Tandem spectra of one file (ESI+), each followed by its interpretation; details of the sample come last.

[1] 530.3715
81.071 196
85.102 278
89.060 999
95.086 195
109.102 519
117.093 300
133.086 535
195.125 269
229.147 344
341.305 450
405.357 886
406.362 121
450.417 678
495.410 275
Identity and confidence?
Mass differences fit SO3 to 450.417. Low-mass fragments fit 109.102 C8H13+, 89.060 C4H9O2+. Elutes at 6.2 min.

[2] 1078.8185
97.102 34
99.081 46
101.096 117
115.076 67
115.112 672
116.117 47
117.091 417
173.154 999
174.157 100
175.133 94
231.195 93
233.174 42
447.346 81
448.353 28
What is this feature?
Low-mass fragments fit 117.091 C6H13O2+, 115.112 C7H15O+, 115.076 C6H11O2+, 101.096 C6H13O+. Elutes at 6.3 min.

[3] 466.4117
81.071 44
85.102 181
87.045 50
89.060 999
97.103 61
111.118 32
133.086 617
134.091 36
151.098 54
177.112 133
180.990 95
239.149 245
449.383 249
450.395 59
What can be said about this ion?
Tentatively CCCCCCCCCCCCCCCOCCOCCOCCOCCOCCO or a related isomer (C25H52O6, [M+NH4]+). Likely class: Organooxygen compounds. Elutes at 6.3 min.
Ranked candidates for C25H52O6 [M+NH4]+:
  CCCCCCCCCCCCCCCOCCOCCOCCOCCOCCO 54%
  other 46%

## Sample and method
Listed for the study as a whole: Homo sapiens, environmental samples
Instrument: Orbitrap (Q-Exactive)
Preparation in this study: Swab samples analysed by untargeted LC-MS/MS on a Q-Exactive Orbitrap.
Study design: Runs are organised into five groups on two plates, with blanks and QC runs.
Run details: material: swab
